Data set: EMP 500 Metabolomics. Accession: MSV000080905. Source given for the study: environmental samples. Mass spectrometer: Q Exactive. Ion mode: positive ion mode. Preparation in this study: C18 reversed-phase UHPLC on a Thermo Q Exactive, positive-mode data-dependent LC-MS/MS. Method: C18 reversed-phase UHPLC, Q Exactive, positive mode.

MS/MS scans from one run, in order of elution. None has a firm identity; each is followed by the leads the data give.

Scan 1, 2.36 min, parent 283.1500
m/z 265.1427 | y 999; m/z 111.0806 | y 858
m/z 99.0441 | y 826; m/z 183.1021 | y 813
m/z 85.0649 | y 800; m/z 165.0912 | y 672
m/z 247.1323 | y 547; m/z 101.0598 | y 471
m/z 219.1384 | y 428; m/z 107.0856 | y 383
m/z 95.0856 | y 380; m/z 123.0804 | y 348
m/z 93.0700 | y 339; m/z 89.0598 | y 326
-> By mass alone: 111.0806 C7H11O+, 107.0856 C8H11+, 101.0598 C5H9O2+, 99.0441 C5H7O2+, 95.0856 C7H11+, 93.0700 C7H9+, 89.0598 C4H9O2+, 85.0649 C5H9O+. Commonly read as 89.0598 (polyethylene glycol unit), though other structures fit. No formula scored well. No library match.

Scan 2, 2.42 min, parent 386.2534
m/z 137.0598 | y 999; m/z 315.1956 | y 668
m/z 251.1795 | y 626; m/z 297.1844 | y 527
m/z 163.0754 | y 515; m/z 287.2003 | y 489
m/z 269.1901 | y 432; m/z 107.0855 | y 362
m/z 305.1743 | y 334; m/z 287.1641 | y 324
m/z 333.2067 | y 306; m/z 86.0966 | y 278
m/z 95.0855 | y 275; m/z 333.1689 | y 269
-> Tentative composition C20H36NO6+. Confidence 0.82.
Assigned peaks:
- 333.2067 = C20H29O4+ loss of 2 H2O + NH3
- 315.1956 = C20H27O3+ loss of H9NO3
- 305.1743 = C18H25O4+ loss of C2H11NO2
- 297.1844 = C20H25O2+ loss of H11NO4
- 287.2003 = C19H27O2+ loss of CH9NO4
- 287.1641 = C18H23O3+ loss of C2H13NO3
- 269.1901 = C19H25O+
- 251.1795 = C19H23+
- 163.0754 = C10H11O2+
- 137.0598 = C8H9O2+
- 107.0855 = C8H11+
- 95.0855 = C7H11+

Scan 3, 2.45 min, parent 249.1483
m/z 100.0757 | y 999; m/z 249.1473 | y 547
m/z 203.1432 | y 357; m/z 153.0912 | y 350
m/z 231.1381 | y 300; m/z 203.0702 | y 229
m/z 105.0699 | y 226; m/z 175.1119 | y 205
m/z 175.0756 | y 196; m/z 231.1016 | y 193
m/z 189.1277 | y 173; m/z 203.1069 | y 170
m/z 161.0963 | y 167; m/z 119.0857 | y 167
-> Likely formula C15H20O3 ([M+H]+, ion C15H21O3+). Confidence 0.85.
Assigned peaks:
- 249.1473 = C15H21O3+ (precursor)
- 231.1381 = C15H19O2+ loss of H2O
- 203.1432 = C14H19O+ loss of CH2O2
- 203.1069 = C13H15O2+ loss of C2H6O
- 189.1277 = C13H17O+ loss of C2H4O2
- 175.1119 = C12H15O+ loss of C3H6O2
- 175.0756 = C11H11O2+ loss of C4H10O
- 161.0963 = C11H13O+ loss of C4H8O2
- 153.0912 = C9H13O2+ loss of C6H8O
- 119.0857 = C9H11+
- 105.0699 = C8H9+
Chance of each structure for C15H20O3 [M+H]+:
- parthenolide, C=C1C(=O)OC2C1CCC(C)=CCCC1(C)OC21 (9%)
- Damsin, C=C1C(=O)OC2C1CCC(C)C1CCC(=O)C12C (3%)
- Terrecyclic Acid, C=C1C(=O)CC2C3CCC(C(=O)O)C12CC3(C)C (3%)
- not listed (85%)

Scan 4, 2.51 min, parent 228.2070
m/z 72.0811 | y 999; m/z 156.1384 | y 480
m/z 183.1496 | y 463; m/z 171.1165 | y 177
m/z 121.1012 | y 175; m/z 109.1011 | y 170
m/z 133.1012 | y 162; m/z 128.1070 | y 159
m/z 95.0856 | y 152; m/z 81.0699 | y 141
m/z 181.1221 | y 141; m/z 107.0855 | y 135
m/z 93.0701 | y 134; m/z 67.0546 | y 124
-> Ion formula C12H26N3O+; adduct and structure open. This scan alone may not settle the call. Confidence 0.94.
Assigned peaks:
- 183.1496 = C10H19N2O+ loss of C2H7N
- 156.1384 = C9H18NO+ loss of C3H8N2
- 128.1070 = C7H14NO+
- 109.1011 = C8H13+
- 107.0855 = C8H11+
- 95.0856 = C7H11+
- 93.0701 = C7H9+
- 81.0699 = C6H9+
- 72.0811 = C4H10N+
- 67.0546 = C5H7+

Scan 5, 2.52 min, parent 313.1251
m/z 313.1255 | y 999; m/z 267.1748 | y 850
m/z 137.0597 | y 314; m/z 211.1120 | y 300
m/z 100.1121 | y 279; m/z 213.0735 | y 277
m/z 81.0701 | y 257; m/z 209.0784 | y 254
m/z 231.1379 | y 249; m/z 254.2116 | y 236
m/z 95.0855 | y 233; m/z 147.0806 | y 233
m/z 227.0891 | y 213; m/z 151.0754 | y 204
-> Tentative composition C13H22NaO7+. This scan alone may not settle the call. Confidence 0.74.
Assigned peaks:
- 313.1255 = C13H22NaO7+ (precursor)
- 227.0891 = C9H16NaO5+ loss of C4H6O2
- 213.0735 = C8H14NaO5+
- 209.0784 = C9H14NaO4+
- 151.0754 = C9H11O2+
- 147.0806 = C10H11O+
- 137.0597 = C8H9O2+
- 95.0855 = C7H11+
- 81.0701 = C6H9+

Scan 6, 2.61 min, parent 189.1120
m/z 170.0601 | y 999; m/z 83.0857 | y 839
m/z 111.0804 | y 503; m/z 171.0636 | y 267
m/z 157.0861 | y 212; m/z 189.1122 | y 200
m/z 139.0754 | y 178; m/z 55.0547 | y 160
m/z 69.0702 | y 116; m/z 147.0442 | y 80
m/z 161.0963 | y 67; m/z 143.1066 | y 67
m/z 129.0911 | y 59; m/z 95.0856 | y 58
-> Ion formula C9H17O4+; adduct and structure open. Confidence 1.00.
Assigned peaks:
- 189.1122 = C9H17O4+ (precursor)
- 157.0861 = C8H13O3+ loss of CH4O
- 143.1066 = C8H15O2+ loss of CH2O2
- 139.0754 = C8H11O2+ loss of CH6O2
- 129.0911 = C7H13O2+ loss of C2H4O2
- 111.0804 = C7H11O+ loss of C2H6O3
- 95.0856 = C7H11+ loss of C2H6O4
- 83.0857 = C6H11+
- 69.0702 = C5H9+
- 55.0547 = C4H7+

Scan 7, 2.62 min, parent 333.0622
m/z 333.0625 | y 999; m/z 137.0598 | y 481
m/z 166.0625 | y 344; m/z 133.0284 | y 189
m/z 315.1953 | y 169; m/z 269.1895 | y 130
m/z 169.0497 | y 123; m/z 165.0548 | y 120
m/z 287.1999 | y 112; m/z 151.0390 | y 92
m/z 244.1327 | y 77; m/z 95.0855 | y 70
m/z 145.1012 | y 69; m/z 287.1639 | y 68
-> [M+Na]+ of C12H14N4O4S, probably Sulfadimethoxine, COc1cc(NS(=O)(=O)c2ccc(N)cc2)nc(OC)n1. This ion alone may not settle the call. Confidence 0.74.
Assigned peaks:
- 333.0625 = C12H14N4NaO4S+ (precursor)
- 169.0497 = C8H9O4+
- 166.0625 = C10H9NNa+
- 165.0548 = C9H9O3+
- 151.0390 = C8H7O3+
- 137.0598 = C8H9O2+
- 133.0284 = C8H5O2+
- 95.0855 = C7H11+

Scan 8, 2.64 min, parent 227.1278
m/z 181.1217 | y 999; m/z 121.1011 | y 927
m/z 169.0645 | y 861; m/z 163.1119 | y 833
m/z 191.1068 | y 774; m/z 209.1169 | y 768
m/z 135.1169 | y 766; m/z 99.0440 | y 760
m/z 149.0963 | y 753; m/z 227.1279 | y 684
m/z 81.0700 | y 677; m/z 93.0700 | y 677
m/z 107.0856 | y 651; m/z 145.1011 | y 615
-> Likely formula C12H18O4 ([M+H]+, ion C12H19O4+). Confidence 0.84.
Assigned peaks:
- 227.1279 = C12H19O4+ (precursor)
- 209.1169 = C12H17O3+ loss of H2O
- 191.1068 = C12H15O2+ loss of 2 H2O
- 181.1217 = C11H17O2+ loss of CH2O2
- 163.1119 = C11H15O+ loss of CH2O2 + H2O
- 149.0963 = C10H13O+ loss of C2H6O3
- 135.1169 = C10H15+ loss of C2H4O4
- 107.0856 = C8H11+
- 99.0440 = C5H7O2+
- 93.0700 = C7H9+
- 81.0700 = C6H9+

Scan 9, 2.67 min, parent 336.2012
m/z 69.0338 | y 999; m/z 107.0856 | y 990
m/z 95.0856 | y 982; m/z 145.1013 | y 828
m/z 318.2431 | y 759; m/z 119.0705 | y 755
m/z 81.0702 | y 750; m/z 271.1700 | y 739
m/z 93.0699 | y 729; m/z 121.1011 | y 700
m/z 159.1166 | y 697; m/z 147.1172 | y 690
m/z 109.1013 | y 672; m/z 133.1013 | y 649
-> Likely formula C15H26O7 ([M+NH4]+, ion C15H30NO7+). This scan alone may not settle the call. Confidence 0.88.
Assigned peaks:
- 119.0705 = C5H11O3+
- 109.1013 = C8H13+
- 107.0856 = C8H11+
- 95.0856 = C7H11+
- 93.0699 = C7H9+
- 81.0702 = C6H9+
- 69.0338 = C4H5O+

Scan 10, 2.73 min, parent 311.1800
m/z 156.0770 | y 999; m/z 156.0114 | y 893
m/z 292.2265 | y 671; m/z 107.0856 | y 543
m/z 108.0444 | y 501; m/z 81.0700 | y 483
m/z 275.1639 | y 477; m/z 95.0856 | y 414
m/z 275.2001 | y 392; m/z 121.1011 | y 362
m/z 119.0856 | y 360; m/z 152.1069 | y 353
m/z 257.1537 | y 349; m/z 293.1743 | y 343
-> By mass alone: 119.0856 C9H11+, 108.0444 C6H6NO+, 107.0856 C8H11+, 95.0856 C7H11+, 81.0700 C6H9+. No formula scored well. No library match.

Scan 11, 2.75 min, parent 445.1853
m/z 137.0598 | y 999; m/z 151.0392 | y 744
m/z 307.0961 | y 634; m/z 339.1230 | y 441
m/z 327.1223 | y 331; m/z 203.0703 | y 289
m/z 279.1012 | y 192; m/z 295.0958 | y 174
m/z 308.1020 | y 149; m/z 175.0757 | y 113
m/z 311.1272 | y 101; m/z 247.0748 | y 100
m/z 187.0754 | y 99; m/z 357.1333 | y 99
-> Tentative composition C24H29O8+. Confidence 0.61.
Assigned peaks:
- 357.1333 = C20H21O6+ loss of C4H8O2
- 339.1230 = C20H19O5+
- 327.1223 = C19H19O5+
- 311.1272 = C19H19O4+
- 295.0958 = C18H15O4+
- 279.1012 = C18H15O3+
- 203.0703 = C12H11O3+
- 187.0754 = C12H11O2+
- 175.0757 = C11H11O2+
- 151.0392 = C8H7O3+
- 137.0598 = C8H9O2+

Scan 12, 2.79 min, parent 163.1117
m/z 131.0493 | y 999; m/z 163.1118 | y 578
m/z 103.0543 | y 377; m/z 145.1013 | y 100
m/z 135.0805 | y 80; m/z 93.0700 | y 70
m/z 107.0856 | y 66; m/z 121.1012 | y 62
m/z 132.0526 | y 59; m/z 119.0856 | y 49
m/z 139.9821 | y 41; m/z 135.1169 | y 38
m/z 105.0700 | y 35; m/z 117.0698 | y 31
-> Ion formula C11H15O+; adduct and structure open.

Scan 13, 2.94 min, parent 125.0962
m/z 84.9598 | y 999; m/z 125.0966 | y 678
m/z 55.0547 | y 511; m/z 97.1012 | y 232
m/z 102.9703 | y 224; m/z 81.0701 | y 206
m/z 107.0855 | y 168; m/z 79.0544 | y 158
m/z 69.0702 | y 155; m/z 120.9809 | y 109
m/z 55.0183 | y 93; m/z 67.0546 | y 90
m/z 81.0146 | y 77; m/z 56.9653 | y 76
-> Tentative composition C8H13O+. May be an in-source fragment. Confidence 0.89.
Assigned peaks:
- 125.0966 = C8H13O+ (precursor)
- 107.0855 = C8H11+ loss of H2O
- 97.1012 = C7H13+ loss of CO
- 81.0701 = C6H9+ loss of C2H4O
- 79.0544 = C6H7+ loss of C2H6O
- 69.0702 = C5H9+ loss of C3H4O
- 67.0546 = C5H7+ loss of C3H6O
- 55.0547 = C4H7+ loss of C4H6O
- 55.0183 = C3H3O+ loss of C5H10

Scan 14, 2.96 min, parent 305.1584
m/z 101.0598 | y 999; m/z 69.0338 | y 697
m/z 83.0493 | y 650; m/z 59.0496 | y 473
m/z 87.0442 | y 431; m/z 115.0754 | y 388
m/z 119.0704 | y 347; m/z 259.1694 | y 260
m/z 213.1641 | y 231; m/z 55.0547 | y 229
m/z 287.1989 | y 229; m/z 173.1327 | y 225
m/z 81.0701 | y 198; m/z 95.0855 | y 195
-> Tentative composition C14H25O7+. May be an in-source fragment. Confidence 0.79.
Assigned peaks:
- 173.1327 = C13H17+
- 119.0704 = C5H11O3+
- 115.0754 = C6H11O2+
- 101.0598 = C5H9O2+
- 95.0855 = C7H11+
- 87.0442 = C4H7O2+
- 83.0493 = C5H7O+
- 81.0701 = C6H9+
- 69.0338 = C4H5O+
- 59.0496 = C3H7O+
- 55.0547 = C4H7+

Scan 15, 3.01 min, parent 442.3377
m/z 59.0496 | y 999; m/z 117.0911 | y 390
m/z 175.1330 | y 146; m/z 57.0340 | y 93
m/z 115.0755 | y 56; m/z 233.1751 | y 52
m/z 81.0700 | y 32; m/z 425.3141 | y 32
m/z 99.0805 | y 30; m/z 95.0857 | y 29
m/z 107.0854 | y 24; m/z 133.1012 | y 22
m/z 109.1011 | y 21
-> [M+NH4]+ of C21H44O8, probably PPG (7), CC(O)COC(C)COC(C)COC(C)COC(C)COC(C)COC(C)CO. Confidence 0.71.
Assigned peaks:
- 233.1751 = C12H25O4+
- 175.1330 = C9H19O3+
- 117.0911 = C6H13O2+
- 115.0755 = C6H11O2+
- 59.0496 = C3H7O+
- 57.0340 = C3H5O+
Chance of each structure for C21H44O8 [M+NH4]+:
- PPG (7), CC(O)COC(C)COC(C)COC(C)COC(C)COC(C)COC(C)CO (71%)
- CC(O)COCC(C)OCC(C)OCC(C)OCC(C)OCC(C)OCC(C)O (5%)
- not listed (24%)

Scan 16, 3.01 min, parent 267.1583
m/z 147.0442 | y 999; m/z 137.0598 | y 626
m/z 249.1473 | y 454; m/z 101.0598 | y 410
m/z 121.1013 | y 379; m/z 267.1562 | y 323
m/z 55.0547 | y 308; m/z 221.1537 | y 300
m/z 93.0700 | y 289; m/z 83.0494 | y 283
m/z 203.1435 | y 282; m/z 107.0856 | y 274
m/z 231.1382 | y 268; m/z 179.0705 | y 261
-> Likely formula C15H22O4 ([M+H]+, ion C15H23O4+). Confidence 0.84.
Assigned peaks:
- 267.1562 = C15H23O4+ (precursor)
- 231.1382 = C15H19O2+ loss of 2 H2O
- 221.1537 = C14H21O2+ loss of CH2O2
- 203.1435 = C14H19O+ loss of CH2O2 + H2O
- 179.0705 = C10H11O3+ loss of C5H12O
- 137.0598 = C8H9O2+
- 107.0856 = C8H11+
- 101.0598 = C5H9O2+
- 93.0700 = C7H9+
- 83.0494 = C5H7O+
- 55.0547 = C4H7+

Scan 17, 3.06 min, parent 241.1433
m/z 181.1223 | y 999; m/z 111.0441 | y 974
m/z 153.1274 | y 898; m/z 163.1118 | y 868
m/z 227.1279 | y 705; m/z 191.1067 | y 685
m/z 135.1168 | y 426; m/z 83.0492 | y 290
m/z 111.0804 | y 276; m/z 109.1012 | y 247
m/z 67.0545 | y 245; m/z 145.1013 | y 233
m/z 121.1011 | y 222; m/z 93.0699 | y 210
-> Likely formula C13H20O4 ([M+H]+, ion C13H21O4+). Confidence 0.72.
Assigned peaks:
- 227.1279 = C12H19O4+ loss of CH2
- 191.1067 = C12H15O2+ loss of CH6O2
- 181.1223 = C11H17O2+ loss of C2H4O2
- 163.1118 = C11H15O+ loss of C2H6O3
- 153.1274 = C10H17O+ loss of C3H4O3
- 135.1168 = C10H15+
- 111.0804 = C7H11O+
- 111.0441 = C6H7O2+
- 109.1012 = C8H13+
- 93.0699 = C7H9+
- 83.0492 = C5H7O+
- 67.0545 = C5H7+
Chance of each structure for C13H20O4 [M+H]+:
- methyl 7-(3-hydroxy-5-oxocyclopenten-1-yl)heptanoate, COC(=O)CCCCCCC1=CC(O)CC1=O (9%)
- methyl 7-(2,5-dioxocyclopentyl)heptanoate, COC(=O)CCCCCCC1C(=O)CCC1=O (9%)
- methyl 7-(2-methyl-5-oxo-2H-furan-4-yl)heptanoate, COC(=O)CCCCCCC1=CC(C)OC1=O (4%)
- methyl 7-(4-hydroxy-5-oxocyclopenten-1-yl)heptanoate, COC(=O)CCCCCCC1=CCC(O)C1=O (4%)
- not listed (74%)

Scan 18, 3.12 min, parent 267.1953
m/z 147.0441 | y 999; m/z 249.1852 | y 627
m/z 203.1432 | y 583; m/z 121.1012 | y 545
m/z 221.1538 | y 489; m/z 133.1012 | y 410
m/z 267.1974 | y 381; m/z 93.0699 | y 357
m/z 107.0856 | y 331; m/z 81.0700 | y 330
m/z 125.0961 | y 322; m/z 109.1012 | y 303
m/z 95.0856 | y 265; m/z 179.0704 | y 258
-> Ion formula C16H27O3+; adduct and structure open. Confidence 1.00.
Assigned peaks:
- 267.1974 = C16H27O3+ (precursor)
- 249.1852 = C16H25O2+ loss of H2O
- 221.1538 = C14H21O2+ loss of C2H6O
- 203.1432 = C14H19O+ loss of C2H8O2
- 125.0961 = C8H13O+
- 109.1012 = C8H13+
- 107.0856 = C8H11+
- 95.0856 = C7H11+
- 93.0699 = C7H9+
- 81.0700 = C6H9+

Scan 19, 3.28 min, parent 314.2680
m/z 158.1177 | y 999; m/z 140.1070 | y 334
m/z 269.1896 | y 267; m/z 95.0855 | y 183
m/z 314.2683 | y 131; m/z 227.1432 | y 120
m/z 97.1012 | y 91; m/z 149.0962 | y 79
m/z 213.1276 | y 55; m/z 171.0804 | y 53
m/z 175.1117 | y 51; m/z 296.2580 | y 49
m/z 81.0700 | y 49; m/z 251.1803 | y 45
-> Likely formula C18H35NO3 ([M+H]+, ion C18H36NO3+). Confidence 0.76.
Assigned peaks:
- 314.2683 = C18H36NO3+ (precursor)
- 296.2580 = C18H34NO2+ loss of H2O
- 158.1177 = C8H16NO2+
- 149.0962 = C10H13O+
- 140.1070 = C8H14NO+
- 97.1012 = C7H13+
- 95.0855 = C7H11+
- 81.0700 = C6H9+

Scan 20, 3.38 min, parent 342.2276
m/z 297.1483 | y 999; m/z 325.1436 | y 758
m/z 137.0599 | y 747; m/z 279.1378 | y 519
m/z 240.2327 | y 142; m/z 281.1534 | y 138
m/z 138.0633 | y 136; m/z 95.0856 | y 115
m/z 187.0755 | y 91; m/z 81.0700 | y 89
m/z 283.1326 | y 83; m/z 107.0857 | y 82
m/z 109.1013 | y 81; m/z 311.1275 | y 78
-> Ion formula C18H32NO5+; adduct and structure open. This scan alone may not settle the call. Much of the strong signal is not assigned to this ion.

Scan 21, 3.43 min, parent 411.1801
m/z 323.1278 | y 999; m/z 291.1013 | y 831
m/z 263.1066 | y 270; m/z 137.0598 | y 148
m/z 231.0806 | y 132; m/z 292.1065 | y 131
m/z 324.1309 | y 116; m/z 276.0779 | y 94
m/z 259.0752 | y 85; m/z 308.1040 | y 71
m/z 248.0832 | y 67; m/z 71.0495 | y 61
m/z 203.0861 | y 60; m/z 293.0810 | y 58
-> Likely formula C24H26O6 ([M+H]+, ion C24H27O6+). Confidence 0.76.
Assigned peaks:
- 323.1278 = C20H19O4+ loss of C4H8O2
- 293.0810 = C18H13O4+
- 291.1013 = C19H15O3+
- 263.1066 = C18H15O2+
- 231.0806 = C17H11O+
- 203.0861 = C16H11+
- 137.0598 = C8H9O2+
- 71.0495 = C4H7O+

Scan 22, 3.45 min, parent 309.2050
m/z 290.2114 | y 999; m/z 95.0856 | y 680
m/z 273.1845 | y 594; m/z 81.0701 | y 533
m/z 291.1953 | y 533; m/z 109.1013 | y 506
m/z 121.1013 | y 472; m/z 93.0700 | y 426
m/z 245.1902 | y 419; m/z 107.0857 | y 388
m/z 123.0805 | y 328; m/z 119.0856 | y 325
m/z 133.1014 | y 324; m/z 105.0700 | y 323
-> Mass differences fit H2O to 291.1953, 2 H2O to 273.1845, CH2O2 + H2O to 245.1902. By mass alone: 123.0805 C8H11O+, 119.0856 C9H11+, 109.1013 C8H13+, 107.0857 C8H11+, 105.0700 C8H9+, 95.0856 C7H11+, 93.0700 C7H9+, 81.0701 C6H9+. No formula scored well. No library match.

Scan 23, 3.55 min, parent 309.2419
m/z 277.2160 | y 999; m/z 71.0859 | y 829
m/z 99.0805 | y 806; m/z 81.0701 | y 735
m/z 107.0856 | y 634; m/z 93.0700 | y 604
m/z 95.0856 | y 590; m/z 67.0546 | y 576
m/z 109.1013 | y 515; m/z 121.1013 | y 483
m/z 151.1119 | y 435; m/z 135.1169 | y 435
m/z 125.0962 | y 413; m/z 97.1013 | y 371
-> A weak lead: FA 18:3;O methyl ester, C19H32O3, [M+H]+. Confidence 0.62.
Assigned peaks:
- 277.2160 = C18H29O2+ loss of CH4O
- 151.1119 = C10H15O+
- 135.1169 = C10H15+
- 125.0962 = C8H13O+
- 109.1013 = C8H13+
- 107.0856 = C8H11+
- 99.0805 = C6H11O+
- 97.1013 = C7H13+
- 95.0856 = C7H11+
- 93.0700 = C7H9+
- 81.0701 = C6H9+
- 71.0859 = C5H11+
- 67.0546 = C5H7+

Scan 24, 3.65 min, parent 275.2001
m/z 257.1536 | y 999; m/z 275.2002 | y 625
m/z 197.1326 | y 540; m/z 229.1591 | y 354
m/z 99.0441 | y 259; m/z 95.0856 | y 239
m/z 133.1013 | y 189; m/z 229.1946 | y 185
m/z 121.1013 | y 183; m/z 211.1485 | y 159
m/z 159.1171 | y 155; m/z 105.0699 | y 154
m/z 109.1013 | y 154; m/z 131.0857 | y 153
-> Ion formula C18H27O2+; adduct and structure open. Confidence 1.00.
Assigned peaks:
- 275.2002 = C18H27O2+ (precursor)
- 229.1946 = C17H25+ loss of CH2O2
- 229.1591 = C16H21O+ loss of C2H6O
- 211.1485 = C16H19+ loss of C2H8O2
- 197.1326 = C15H17+ loss of C3H10O2
- 109.1013 = C8H13+
- 105.0699 = C8H9+
- 99.0441 = C5H7O2+
- 95.0856 = C7H11+

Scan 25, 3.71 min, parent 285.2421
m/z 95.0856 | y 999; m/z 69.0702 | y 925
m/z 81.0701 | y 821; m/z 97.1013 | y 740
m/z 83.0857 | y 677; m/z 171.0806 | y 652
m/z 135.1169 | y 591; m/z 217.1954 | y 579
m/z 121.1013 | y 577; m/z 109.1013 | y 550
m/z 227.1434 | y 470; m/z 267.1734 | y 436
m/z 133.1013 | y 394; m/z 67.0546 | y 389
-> Ion formula C17H33O3+; adduct and structure open. Confidence 1.00.
Assigned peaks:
- 217.1954 = C16H25+ loss of CH8O3
- 135.1169 = C10H15+
- 109.1013 = C8H13+
- 97.1013 = C7H13+
- 95.0856 = C7H11+
- 83.0857 = C6H11+
- 81.0701 = C6H9+
- 69.0702 = C5H9+
- 67.0546 = C5H7+

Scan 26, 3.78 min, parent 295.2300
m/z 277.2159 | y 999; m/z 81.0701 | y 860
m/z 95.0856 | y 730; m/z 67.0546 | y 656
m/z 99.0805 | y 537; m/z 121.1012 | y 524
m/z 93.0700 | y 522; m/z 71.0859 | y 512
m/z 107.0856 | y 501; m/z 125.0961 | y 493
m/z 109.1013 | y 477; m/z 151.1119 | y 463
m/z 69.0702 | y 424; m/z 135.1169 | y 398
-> By mass alone: 95.0856 C7H11+, 93.0700 C7H9+, 81.0701 C6H9+, 71.0859 C5H11+, 69.0702 C5H9+, 67.0546 C5H7+. No formula scored well. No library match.

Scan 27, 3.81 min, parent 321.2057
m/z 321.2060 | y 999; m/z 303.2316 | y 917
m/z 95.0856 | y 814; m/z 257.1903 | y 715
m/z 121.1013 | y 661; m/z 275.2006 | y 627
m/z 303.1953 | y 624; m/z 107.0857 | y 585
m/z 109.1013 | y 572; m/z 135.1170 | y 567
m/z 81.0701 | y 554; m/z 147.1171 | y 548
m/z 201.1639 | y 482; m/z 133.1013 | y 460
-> Ion formula C19H29O4+; adduct and structure open. Confidence 1.00.
Assigned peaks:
- 321.2060 = C19H29O4+ (precursor)
- 303.1953 = C19H27O3+ loss of H2O
- 275.2006 = C18H27O2+ loss of CH2O2
- 257.1903 = C18H25O+ loss of CH2O2 + H2O
- 201.1639 = C15H21+
- 135.1170 = C10H15+
- 109.1013 = C8H13+
- 107.0857 = C8H11+
- 95.0856 = C7H11+
- 81.0701 = C6H9+

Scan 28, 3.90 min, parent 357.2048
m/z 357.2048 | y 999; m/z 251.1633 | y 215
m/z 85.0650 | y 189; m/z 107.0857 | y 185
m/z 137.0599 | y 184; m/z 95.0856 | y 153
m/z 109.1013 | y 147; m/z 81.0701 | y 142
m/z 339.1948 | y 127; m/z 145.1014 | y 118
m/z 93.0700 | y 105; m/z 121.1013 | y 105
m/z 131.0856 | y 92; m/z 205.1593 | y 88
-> Tentative composition C22H29O4+. This scan alone may not settle the call. Confidence 0.86.
Assigned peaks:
- 357.2048 = C22H29O4+ (precursor)
- 339.1948 = C22H27O3+ loss of H2O
- 251.1633 = C15H23O3+
- 205.1593 = C14H21O+
- 137.0599 = C8H9O2+
- 109.1013 = C8H13+
- 107.0857 = C8H11+
- 95.0856 = C7H11+
- 93.0700 = C7H9+
- 85.0650 = C5H9O+
- 81.0701 = C6H9+

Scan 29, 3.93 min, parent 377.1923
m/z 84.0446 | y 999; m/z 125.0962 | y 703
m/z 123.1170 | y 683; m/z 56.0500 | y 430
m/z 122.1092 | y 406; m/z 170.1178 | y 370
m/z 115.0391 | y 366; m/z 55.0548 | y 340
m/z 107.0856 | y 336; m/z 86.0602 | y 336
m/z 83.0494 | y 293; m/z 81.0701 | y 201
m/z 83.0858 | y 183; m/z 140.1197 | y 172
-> Tentative composition C19H30NaO6+. This scan alone may not settle the call. Confidence 0.78.
Assigned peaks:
- 125.0962 = C8H13O+
- 123.1170 = C9H15+
- 115.0391 = C5H7O3+
- 107.0856 = C8H11+
- 83.0858 = C6H11+
- 83.0494 = C5H7O+
- 81.0701 = C6H9+
- 55.0548 = C4H7+
